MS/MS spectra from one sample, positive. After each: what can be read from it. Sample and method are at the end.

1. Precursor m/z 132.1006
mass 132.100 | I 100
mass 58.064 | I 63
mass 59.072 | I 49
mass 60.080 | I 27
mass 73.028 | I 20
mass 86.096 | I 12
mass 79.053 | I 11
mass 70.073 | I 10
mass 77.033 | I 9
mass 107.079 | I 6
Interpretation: Ion C6H14NO2+, likely [M+H]+ of C6H13NO2; structure open. Observed at 1.6 min.
Possible structures for C6H13NO2 [M+H]+ (probability): Beta-alanine betaine, C[N+](C)(C)CCC(=O)[O-], p=0.53; something else, p=0.47
Peaks: 132.100 C6H14NO2+ (precursor); 86.096 C5H12N+; 79.053 C6H7+; 73.028 C3H5O2+; 60.080 C3H10N+; 58.064 C3H8N+

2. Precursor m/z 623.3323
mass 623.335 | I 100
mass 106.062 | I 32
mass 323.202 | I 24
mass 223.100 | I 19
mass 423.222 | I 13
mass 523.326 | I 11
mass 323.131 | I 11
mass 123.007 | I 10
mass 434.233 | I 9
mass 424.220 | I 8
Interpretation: [M+Na]+ of C27H48N6O9; probably deferrioxamine E, O=C1CCC(O)=NCCCCCN(O)C(=O)CCC(O)=NCCCCCN(O)C(=O)CCC(O)=NCCCCCN1O or a near isomer. This scan alone may not settle the call. Observed at 1.5 min.
Possible structures for C27H48N6O9 [M+Na]+ (probability): deferrioxamine E, O=C1CCC(O)=NCCCCCN(O)C(=O)CCC(O)=NCCCCCN(O)C(=O)CCC(O)=NCCCCCN1O, p=0.40; something else, p=0.60

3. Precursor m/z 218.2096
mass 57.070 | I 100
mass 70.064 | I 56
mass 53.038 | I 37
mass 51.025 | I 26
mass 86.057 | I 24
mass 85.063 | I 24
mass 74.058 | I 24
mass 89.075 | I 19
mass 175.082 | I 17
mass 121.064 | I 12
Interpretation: Ion C12H28NO2+, likely [M+H]+ of C12H27NO2; structure open. This scan alone may not settle the call. Observed at 1.4 min.
Possible structures (probability): 2-[2-hydroxyethyl(octyl)amino]ethanol, CCCCCCCCN(CCO)CCO as [M+H]+, p=0.28; Dodecanoic acid, CCCCCCCCCCCC(=O)O as [M+NH4]+, p=0.12; something else, p=0.60
Peaks: 74.058 C3H8NO+; 70.064 C4H8N+; 57.070 C4H9+; 53.038 C4H5+

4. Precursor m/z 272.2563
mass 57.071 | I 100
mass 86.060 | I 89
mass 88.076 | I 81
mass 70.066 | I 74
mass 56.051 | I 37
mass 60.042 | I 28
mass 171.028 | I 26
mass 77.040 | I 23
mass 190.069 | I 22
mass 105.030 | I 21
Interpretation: Ion C16H34NO2+, likely [M+H]+ of C16H33NO2; structure open. Observed at 2.0 min.

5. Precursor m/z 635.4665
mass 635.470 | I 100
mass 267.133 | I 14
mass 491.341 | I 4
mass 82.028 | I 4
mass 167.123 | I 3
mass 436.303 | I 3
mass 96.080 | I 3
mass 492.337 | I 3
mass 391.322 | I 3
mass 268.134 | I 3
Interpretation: No formula scored well. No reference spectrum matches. Observed at 2.1 min.

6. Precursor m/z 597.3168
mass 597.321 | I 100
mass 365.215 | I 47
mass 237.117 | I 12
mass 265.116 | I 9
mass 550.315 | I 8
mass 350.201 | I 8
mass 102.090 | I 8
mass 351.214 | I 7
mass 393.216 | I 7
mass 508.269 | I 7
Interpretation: No formula scored well. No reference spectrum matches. Observed at 1.4 min.

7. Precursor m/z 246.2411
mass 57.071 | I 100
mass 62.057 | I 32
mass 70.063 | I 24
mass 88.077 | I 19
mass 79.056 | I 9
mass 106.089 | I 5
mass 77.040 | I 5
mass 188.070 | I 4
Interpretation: Composition C14H32NO2+; not identified further. This scan alone may not settle the call. Observed at 1.7 min.
Peaks: 57.071 C4H9+

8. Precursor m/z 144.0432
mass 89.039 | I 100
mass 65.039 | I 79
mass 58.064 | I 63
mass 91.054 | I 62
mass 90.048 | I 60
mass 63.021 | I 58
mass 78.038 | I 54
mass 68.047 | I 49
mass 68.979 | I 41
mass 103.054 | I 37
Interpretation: Composition C9H6NO+; not identified further. This scan alone may not settle the call. Much of the strong signal is not assigned to this ion. Observed at 1.7 min.

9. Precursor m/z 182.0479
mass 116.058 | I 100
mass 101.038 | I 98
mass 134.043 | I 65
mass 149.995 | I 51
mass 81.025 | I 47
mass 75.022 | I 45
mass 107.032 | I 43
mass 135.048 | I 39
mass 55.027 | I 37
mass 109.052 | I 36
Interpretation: Composition C6H8N5S+; not identified further. This scan alone may not settle the call. Much of the strong signal is not assigned to this ion. Observed at 1.7 min.

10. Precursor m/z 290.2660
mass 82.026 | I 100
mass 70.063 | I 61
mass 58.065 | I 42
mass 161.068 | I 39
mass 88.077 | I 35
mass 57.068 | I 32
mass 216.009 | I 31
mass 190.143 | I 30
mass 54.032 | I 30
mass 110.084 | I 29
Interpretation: Composition C16H36NO3+; not identified further. This scan alone may not settle the call. Much of the strong signal is not assigned to this ion. Observed at 1.7 min.

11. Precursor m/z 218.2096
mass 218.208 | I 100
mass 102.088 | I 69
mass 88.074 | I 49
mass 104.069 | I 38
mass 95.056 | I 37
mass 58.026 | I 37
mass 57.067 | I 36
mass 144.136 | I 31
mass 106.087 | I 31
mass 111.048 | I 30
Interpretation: Best ion formula, uncertain: C12H28NO2+. Much of the strong signal is not assigned to this ion. Observed at 1.4 min.

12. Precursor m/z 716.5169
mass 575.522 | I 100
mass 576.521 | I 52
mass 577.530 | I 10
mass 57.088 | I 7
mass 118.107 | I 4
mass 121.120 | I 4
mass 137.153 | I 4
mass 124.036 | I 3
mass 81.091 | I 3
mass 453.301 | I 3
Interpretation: Composition C39H75NO8P+; not identified further. This scan alone may not settle the call. Observed at 2.2 min.

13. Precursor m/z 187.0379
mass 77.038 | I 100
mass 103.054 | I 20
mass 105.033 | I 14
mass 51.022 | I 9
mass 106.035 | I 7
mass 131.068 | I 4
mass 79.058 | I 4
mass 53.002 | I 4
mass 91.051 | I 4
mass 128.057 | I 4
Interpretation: Composition C11H7O3+; not identified further. Observed at 1.7 min.

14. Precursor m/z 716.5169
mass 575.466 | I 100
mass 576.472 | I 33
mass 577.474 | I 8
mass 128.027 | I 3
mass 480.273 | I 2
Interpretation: Composition C39H75NO8P+; not identified further. Class: Glycerophospholipids. This scan alone may not settle the call. Observed at 2.2 min.
Peaks: 575.466 C36H63O5+

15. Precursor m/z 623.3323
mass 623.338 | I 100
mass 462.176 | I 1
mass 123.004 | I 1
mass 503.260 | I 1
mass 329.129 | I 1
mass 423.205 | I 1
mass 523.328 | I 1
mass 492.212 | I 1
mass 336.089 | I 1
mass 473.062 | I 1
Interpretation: [M+Na]+ of C27H48N6O9; probably deferrioxamine E, O=C1CCC(O)=NCCCCCN(O)C(=O)CCC(O)=NCCCCCN(O)C(=O)CCC(O)=NCCCCCN1O or a near isomer. This scan alone may not settle the call. Observed at 1.5 min.
Possible structures for C27H48N6O9 [M+Na]+ (probability): deferrioxamine E, O=C1CCC(O)=NCCCCCN(O)C(=O)CCC(O)=NCCCCCN(O)C(=O)CCC(O)=NCCCCCN1O, p=0.40; something else, p=0.60
Peaks: 623.338 C27H48N6NaO9+ (precursor); 462.176 C21H29NNaO9+

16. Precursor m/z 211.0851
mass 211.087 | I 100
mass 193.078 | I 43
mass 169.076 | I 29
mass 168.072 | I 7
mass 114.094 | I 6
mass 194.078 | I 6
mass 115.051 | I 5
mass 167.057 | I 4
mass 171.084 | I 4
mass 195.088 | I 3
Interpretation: Composition C13H11N2O+; not identified further. This scan alone may not settle the call. Observed at 1.9 min.

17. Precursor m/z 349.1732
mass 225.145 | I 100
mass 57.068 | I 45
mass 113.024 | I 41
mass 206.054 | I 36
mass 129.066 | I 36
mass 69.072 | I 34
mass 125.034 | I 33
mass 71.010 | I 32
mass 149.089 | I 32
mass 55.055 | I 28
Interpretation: By mass alone: 113.024 C5H5O3+, 55.055 C4H7+. No formula scored well. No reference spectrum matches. Observed at 2.0 min.

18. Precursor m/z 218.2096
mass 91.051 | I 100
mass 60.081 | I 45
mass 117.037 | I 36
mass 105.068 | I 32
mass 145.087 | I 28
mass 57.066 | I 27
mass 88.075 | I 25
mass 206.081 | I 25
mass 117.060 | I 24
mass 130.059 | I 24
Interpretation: Best ion formula, uncertain: C12H28NO2+. This scan alone may not settle the call. Much of the strong signal is not assigned to this ion. Observed at 1.4 min.

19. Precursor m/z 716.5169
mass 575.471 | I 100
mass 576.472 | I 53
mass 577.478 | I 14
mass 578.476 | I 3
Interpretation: Composition C39H75NO8P+; not identified further. This scan alone may not settle the call. Observed at 2.2 min.

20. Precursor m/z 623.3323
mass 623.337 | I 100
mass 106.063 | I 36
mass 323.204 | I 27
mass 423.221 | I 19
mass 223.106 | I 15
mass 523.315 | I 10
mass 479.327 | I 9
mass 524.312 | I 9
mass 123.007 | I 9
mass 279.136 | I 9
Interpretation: [M+Na]+ of C27H48N6O9; best candidate, uncertain: deferrioxamine E, O=C1CCC(O)=NCCCCCN(O)C(=O)CCC(O)=NCCCCCN(O)C(=O)CCC(O)=NCCCCCN1O. Class: Macrolactams. Observed at 1.4 min.
Possible structures for C27H48N6O9 [M+Na]+ (probability): deferrioxamine E, O=C1CCC(O)=NCCCCCN(O)C(=O)CCC(O)=NCCCCCN(O)C(=O)CCC(O)=NCCCCCN1O, p=0.56; something else, p=0.44
Peaks: 623.337 C27H48N6NaO9+ (precursor); 106.063 C5H9NNa+

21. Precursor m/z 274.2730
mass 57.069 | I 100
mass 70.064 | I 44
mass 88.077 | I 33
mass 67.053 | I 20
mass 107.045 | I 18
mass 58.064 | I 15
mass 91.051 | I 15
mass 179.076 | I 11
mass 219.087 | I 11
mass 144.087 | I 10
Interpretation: Tentatively Lauryldiethanolamine, CCCCCCCCCCCCN(CCO)CCO or a related isomer (C16H35NO2, [M+H]+). This scan alone may not settle the call. Observed at 2.0 min.
Possible structures (probability): Lauryldiethanolamine, CCCCCCCCCCCCN(CCO)CCO as [M+H]+, p=0.54; Palmitic acid, CCCCCCCCCCCCCCCC(=O)O as [M+NH4]+, p=0.28; something else, p=0.18
Peaks: 70.064 C4H8N+; 67.053 C5H7+; 58.064 C3H8N+; 57.069 C4H9+

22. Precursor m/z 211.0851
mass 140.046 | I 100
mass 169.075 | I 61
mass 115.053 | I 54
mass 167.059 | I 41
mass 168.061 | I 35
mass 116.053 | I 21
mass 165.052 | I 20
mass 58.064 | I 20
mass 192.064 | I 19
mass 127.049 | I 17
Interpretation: Ion C13H11N2O+, likely [M+H]+ of C13H10N2O; structure open. Much of the strong signal is not assigned to this ion. Observed at 1.6 min.

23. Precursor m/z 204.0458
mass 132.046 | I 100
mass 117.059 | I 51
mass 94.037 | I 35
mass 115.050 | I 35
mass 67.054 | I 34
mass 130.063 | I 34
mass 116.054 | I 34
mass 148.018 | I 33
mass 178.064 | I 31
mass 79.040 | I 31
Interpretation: No formula scored well. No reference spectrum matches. Observed at 1.8 min.

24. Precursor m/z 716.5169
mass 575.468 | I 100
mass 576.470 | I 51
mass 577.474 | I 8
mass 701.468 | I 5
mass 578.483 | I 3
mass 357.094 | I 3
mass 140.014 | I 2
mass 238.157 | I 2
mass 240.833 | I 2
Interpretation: Ion C39H75NO8P+, likely [M+H]+ of C39H74NO8P; structure open. Class: Glycerophospholipids. This scan alone may not settle the call. Observed at 2.1 min.
Peaks: 576.470 C32H67NO5P+; 575.468 C36H63O5+

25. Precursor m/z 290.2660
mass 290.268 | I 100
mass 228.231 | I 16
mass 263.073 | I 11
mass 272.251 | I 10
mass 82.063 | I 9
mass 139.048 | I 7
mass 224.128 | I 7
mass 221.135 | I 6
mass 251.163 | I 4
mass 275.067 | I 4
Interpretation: Composition C16H36NO3+; not identified further. This scan alone may not settle the call. Observed at 1.7 min.

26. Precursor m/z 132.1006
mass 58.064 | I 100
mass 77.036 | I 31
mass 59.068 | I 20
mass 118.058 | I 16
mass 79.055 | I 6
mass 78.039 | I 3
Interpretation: Composition C6H14NO2+; not identified further. This scan alone may not settle the call. Observed at 1.7 min.
Possible structures (probability): Alanine betaine, CC(C(=O)[O-])[N+](C)(C)C as [M+H]+, p=0.30; (2-methoxy-2-oxoethyl)-trimethylazanium, COC(=O)C[N+](C)(C)C as [M]+, p=0.06; Beta-alanine betaine, C[N+](C)(C)CCC(=O)[O-] as [M+H]+, p=0.04; (3-hydroxy-2-oxopropyl)-trimethylazanium, C[N+](C)(C)CC(=O)CO as [M]+, p=0.03; something else, p=0.57
Peaks: 79.055 C6H7+; 58.064 C3H8N+

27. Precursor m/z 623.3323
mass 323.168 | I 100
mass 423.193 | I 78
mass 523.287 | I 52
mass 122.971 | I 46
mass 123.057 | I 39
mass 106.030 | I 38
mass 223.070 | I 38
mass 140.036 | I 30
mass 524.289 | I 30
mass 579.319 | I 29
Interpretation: [M+Na]+ of C27H48N6O9; probably deferrioxamine E, O=C1CCC(O)=NCCCCCN(O)C(=O)CCC(O)=NCCCCCN(O)C(=O)CCC(O)=NCCCCCN1O or a near isomer. This scan alone may not settle the call. Observed at 1.5 min.
Possible structures for C27H48N6O9 [M+Na]+ (probability): deferrioxamine E, O=C1CCC(O)=NCCCCCN(O)C(=O)CCC(O)=NCCCCCN(O)C(=O)CCC(O)=NCCCCCN1O, p=0.42; something else, p=0.58
Peaks: 524.289 C24H43N3NaO8+; 106.030 C6H4NO+

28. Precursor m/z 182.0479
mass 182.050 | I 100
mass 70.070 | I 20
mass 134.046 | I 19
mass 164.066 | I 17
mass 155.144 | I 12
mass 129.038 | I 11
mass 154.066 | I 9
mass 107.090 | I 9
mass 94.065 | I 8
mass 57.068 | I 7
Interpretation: Composition C6H8N5S+; not identified further. This scan alone may not settle the call. Observed at 1.7 min.

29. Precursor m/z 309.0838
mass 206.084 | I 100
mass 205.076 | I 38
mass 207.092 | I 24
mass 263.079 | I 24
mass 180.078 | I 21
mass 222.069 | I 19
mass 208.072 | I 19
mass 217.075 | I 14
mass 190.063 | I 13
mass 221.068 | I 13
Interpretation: Ion C17H13N2O4+, likely [M+H]+ of C17H12N2O4; structure open. This scan alone may not settle the call. Observed at 1.6 min.
Possible structures for C17H12N2O4 [M+H]+ (probability): Flazin, O=C(O)c1cc2c([nH]c3ccccc32)c(-c2ccc(CO)o2)n1, p=0.34; something else, p=0.66
Peaks: 263.079 C16H11N2O2+; 217.075 C15H9N2+; 207.092 C14H11N2+; 205.076 C14H9N2+

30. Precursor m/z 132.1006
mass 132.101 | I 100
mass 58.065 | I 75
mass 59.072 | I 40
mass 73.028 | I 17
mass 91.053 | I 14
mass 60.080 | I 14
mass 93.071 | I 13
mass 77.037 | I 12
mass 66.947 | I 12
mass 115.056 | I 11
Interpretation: Composition C6H14NO2+; not identified further. This scan alone may not settle the call. Observed at 1.7 min.
Possible structures (probability): (2-hydroxy-3-oxopropyl)-trimethylazanium, C[N+](C)(C)CC(O)C=O as [M]+, p=0.17; Beta-alanine betaine, C[N+](C)(C)CCC(=O)[O-] as [M+H]+, p=0.13; something else, p=0.70
Peaks: 132.101 C6H14NO2+ (precursor); 73.028 C3H5O2+; 60.080 C3H10N+; 58.065 C3H8N+

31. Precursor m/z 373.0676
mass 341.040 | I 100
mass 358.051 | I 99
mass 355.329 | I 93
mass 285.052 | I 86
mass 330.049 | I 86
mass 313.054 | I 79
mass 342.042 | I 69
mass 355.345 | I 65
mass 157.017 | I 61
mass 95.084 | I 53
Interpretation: Neutral losses: CH4O to 341.040. No formula scored well. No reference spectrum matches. Observed at 1.9 min.

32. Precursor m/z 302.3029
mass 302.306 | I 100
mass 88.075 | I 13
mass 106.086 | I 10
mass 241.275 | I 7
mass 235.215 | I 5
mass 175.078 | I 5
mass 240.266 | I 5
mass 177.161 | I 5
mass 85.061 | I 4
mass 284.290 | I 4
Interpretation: Composition C18H40NO2+; not identified further. Observed at 2.2 min.
Possible structures (probability): stearic acid, CCCCCCCCCCCCCCCCCC(=O)O as [M+NH4]+, p=0.30; 2,2'-(Tetradecylimino)diethanol, CCCCCCCCCCCCCCN(CCO)CCO as [M+H]+, p=0.03; something else, p=0.67
Peaks: 302.306 C18H40NO2+ (precursor); 240.266 C16H34N+; 106.086 C4H12NO2+; 88.075 C4H10NO+

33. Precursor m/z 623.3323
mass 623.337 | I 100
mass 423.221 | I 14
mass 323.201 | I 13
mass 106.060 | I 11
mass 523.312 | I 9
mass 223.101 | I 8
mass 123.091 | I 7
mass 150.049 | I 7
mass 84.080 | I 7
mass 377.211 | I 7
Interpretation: [M+Na]+ of C27H48N6O9; best candidate, uncertain: deferrioxamine E, O=C1CCC(O)=NCCCCCN(O)C(=O)CCC(O)=NCCCCCN(O)C(=O)CCC(O)=NCCCCCN1O. Class: Macrolactams. Observed at 1.4 min.
Possible structures for C27H48N6O9 [M+Na]+ (probability): deferrioxamine E, O=C1CCC(O)=NCCCCCN(O)C(=O)CCC(O)=NCCCCCN(O)C(=O)CCC(O)=NCCCCCN1O, p=0.56; something else, p=0.44
Peaks: 623.337 C27H48N6NaO9+ (precursor); 223.101 C6H15N4O5+; 123.091 C7H11N2+; 84.080 C5H10N+

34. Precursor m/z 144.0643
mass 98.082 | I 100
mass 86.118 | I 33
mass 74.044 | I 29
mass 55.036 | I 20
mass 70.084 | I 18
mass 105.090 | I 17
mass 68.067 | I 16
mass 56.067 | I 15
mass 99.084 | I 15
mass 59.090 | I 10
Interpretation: Composition C6H10NO3+; not identified further. This scan alone may not settle the call. Much of the strong signal is not assigned to this ion. Observed at 2.2 min.

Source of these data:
Organism: Antarctic bacteria
MS platform: Agilent QTOF
Study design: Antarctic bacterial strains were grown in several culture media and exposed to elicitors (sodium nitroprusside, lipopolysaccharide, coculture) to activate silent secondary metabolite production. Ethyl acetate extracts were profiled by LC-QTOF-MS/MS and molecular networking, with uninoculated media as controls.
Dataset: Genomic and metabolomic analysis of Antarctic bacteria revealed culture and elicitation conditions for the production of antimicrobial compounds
